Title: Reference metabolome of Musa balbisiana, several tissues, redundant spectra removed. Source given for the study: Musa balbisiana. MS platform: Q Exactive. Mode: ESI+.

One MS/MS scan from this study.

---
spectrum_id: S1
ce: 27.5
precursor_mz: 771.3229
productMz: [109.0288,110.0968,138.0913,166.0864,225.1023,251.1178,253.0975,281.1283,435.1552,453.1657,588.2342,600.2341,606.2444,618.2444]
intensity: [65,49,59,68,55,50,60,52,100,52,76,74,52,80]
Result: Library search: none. Formula: undetermined. Small ions: 138.0913 C8H12NO+, 110.0968 C7H12N+, 109.0288 C6H5O2+.
